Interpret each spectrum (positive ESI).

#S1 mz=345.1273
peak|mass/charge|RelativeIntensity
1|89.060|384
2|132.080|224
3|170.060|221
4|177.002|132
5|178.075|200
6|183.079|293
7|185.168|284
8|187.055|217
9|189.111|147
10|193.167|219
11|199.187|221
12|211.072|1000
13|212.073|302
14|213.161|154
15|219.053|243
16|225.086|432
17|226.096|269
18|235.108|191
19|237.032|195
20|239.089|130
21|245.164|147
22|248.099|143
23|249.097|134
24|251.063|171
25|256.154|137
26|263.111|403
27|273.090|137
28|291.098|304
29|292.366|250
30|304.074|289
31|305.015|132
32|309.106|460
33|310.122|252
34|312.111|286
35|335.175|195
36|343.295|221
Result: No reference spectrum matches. Formula: undetermined. Neutral losses: 2 H2O to 309.106, 3 H2O to 291.098. Small ions: 89.060 C4H9O2+. Often a marker: 89.060 (polyethylene glycol unit); isomers are possible. Retention time: 2.7 min.

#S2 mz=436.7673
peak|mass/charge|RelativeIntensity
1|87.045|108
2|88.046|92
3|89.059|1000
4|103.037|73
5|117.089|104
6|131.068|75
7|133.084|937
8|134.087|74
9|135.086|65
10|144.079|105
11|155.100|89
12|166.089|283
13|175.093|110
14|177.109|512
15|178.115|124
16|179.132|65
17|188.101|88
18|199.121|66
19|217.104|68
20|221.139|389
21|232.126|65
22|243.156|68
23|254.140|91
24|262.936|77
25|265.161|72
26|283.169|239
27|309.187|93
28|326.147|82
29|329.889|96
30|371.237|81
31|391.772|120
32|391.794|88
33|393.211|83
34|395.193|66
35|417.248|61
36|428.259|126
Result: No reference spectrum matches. Formula: undetermined. Small ions: 103.037 C4H7O3+, 89.059 C4H9O2+, 87.045 C4H7O2+. Often a marker: 89.059 (polyethylene glycol unit); isomers are possible. Retention time: 3.3 min.

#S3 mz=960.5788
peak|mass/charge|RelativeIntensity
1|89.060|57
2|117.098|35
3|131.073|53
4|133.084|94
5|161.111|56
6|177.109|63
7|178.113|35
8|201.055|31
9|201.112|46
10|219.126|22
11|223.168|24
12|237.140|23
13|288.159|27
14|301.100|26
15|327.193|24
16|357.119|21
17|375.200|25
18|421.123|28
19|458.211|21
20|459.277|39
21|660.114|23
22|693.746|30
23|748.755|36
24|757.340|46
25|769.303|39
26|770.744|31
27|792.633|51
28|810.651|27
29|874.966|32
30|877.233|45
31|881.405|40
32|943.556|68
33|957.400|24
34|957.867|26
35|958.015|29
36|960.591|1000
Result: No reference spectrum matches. Formula: undetermined. Neutral losses: NH3 to 943.556. Small ions: 89.060 C4H9O2+. Often a marker: 89.060 (polyethylene glycol unit); isomers are possible. Retention time: 3.4 min.

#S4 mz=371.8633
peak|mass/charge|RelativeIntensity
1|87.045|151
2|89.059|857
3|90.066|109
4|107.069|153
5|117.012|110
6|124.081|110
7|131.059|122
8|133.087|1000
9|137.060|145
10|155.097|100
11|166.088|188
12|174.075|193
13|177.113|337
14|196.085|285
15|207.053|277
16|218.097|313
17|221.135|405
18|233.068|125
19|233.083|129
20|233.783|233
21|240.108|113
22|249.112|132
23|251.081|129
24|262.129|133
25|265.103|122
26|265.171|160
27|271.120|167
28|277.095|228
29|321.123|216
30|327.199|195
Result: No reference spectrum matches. Formula: undetermined. Small ions: 107.069 C4H11O3+, 89.059 C4H9O2+, 87.045 C4H7O2+. Often a marker: 89.059 (polyethylene glycol unit); isomers are possible. Retention time: 3.5 min.

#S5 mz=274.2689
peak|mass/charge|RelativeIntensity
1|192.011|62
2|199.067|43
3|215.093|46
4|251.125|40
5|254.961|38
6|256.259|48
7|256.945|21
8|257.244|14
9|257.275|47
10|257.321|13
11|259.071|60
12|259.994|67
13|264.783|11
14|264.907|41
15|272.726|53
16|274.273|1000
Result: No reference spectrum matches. Formula: undetermined. Neutral losses: NH3 to 257.244, H2O to 256.259. Retention time: 4.7 min.

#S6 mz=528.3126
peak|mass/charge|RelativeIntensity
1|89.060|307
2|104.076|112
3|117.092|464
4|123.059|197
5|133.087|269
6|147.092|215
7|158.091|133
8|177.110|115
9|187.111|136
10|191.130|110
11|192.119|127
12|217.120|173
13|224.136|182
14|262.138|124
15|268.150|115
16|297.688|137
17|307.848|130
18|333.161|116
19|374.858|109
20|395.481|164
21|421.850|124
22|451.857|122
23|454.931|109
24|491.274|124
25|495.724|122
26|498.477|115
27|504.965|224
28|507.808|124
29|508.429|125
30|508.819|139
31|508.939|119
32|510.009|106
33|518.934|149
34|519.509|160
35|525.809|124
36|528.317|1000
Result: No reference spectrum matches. Formula: undetermined. Small ions: 89.060 C4H9O2+. Often a marker: 89.060 (polyethylene glycol unit); isomers are possible. Retention time: 4.9 min.

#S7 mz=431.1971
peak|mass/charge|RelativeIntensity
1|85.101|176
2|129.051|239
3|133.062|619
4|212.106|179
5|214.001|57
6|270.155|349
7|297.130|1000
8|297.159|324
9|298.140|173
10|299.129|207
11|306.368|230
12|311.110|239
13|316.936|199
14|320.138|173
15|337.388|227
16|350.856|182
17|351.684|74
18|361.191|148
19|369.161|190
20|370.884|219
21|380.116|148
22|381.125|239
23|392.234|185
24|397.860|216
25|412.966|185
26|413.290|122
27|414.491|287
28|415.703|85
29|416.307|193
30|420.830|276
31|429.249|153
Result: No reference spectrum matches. Candidate ion formulas, none certain: C26H27N2O4+, score 0.13. Small ions: 85.101 C6H13+. Retention time: 5.0 min.

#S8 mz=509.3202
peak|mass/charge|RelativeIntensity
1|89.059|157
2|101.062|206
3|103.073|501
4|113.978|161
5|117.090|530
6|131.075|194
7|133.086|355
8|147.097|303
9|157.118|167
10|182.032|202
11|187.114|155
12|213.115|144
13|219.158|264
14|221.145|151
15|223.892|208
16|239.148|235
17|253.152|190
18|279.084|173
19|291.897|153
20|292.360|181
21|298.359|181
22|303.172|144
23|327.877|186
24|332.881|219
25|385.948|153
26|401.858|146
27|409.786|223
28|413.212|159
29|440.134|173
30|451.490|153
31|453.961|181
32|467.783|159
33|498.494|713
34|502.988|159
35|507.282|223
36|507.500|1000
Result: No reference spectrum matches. Formula: undetermined. Small ions: 101.062 C5H9O2+, 89.059 C4H9O2+. Often a marker: 89.059 (polyethylene glycol unit); isomers are possible. Retention time: 5.3 min.

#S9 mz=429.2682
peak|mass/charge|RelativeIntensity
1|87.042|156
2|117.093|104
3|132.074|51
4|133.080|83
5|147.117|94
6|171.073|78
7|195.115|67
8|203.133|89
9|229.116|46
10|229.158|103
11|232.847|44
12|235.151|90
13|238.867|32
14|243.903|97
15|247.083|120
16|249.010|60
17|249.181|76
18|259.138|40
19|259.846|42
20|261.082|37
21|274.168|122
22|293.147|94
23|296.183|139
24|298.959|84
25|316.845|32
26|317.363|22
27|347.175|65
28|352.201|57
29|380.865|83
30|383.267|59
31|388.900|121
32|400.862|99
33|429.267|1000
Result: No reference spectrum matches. Formula: undetermined. Small ions: 117.093 C6H13O2+, 87.042 C4H7O2+. Retention time: 5.5 min.

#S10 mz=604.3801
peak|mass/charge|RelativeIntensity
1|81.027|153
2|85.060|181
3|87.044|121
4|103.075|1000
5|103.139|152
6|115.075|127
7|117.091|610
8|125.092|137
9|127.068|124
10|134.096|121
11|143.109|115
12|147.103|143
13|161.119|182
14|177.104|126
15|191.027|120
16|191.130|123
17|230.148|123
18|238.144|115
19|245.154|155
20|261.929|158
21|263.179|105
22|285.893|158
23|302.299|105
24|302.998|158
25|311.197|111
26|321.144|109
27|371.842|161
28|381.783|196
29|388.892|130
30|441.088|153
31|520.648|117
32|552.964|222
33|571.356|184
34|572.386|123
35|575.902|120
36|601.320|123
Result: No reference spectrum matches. Formula: undetermined. Small ions: 143.109 C8H15O2+, 87.044 C4H7O2+. Retention time: 5.5 min.

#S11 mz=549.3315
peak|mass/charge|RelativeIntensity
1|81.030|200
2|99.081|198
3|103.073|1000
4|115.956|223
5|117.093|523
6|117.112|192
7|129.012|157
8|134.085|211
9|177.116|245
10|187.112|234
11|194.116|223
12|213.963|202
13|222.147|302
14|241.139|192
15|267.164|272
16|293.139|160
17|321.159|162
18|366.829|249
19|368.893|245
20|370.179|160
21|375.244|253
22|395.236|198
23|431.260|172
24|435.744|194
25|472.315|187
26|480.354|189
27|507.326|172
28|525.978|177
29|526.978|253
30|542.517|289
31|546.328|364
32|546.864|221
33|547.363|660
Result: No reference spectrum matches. Formula: undetermined. Small ions: 117.112 C4H13N4+, 117.093 C6H13O2+. Retention time: 5.5 min.

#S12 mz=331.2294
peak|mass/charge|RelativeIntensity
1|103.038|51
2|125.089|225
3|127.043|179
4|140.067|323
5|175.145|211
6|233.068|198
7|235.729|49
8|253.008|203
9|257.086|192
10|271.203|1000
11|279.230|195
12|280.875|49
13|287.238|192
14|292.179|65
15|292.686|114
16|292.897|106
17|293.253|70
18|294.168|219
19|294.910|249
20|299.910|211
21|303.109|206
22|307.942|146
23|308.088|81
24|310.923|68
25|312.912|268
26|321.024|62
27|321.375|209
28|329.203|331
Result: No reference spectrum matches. Formula: undetermined. Neutral losses: CO2 to 287.238. Small ions: 103.038 C4H7O3+. Retention time: 5.7 min.

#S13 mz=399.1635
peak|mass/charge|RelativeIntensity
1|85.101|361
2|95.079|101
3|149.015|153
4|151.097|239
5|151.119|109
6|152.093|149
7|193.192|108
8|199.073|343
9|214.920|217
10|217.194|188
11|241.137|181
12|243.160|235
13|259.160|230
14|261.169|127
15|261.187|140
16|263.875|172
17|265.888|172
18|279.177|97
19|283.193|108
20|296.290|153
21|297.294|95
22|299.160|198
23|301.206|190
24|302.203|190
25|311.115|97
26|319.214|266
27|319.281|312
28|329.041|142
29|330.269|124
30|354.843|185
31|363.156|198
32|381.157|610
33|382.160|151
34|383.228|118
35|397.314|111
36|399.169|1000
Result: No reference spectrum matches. Candidate ion formulas, none certain: C18H28N2O6P+, score 0.10. Small ions: 85.101 C6H13+. Retention time: 6.1 min.

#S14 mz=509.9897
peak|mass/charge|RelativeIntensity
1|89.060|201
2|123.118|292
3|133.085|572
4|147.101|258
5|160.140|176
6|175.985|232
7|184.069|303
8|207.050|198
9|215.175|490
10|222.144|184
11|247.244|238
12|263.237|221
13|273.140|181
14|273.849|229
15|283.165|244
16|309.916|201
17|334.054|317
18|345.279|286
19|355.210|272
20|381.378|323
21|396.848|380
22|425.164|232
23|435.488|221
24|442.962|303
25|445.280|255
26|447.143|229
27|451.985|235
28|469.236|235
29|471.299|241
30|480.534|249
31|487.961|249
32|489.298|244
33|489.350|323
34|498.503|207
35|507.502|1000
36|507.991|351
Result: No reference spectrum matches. Formula: undetermined. Small ions: 123.118 C9H15+, 89.060 C4H9O2+. Often a marker: 89.060 (polyethylene glycol unit); isomers are possible. Retention time: 6.2 min.

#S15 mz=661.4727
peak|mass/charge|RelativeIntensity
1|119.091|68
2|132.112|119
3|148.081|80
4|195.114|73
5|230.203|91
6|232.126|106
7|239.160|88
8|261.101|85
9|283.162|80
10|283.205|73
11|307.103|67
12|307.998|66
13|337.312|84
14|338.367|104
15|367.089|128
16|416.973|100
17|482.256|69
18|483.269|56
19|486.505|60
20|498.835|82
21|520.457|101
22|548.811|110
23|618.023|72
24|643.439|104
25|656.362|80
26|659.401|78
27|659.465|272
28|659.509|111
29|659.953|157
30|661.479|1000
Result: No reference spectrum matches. Formula: undetermined. Neutral losses: C2H8NO4P to 520.457. Small ions: 132.112 C5H14N3O+. Retention time: 7.9 min.

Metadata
Source: Homo sapiens
Acquired on: maXis
Preparation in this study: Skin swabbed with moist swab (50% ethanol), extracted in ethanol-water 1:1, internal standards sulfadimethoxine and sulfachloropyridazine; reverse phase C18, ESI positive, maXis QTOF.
Extract: ethanol-water 1:1
Clinical group: healthy
Method: C18 reverse phase, ESI positive, maXis
Material: facial skin swab
Project: Shiseido skin samples
Repository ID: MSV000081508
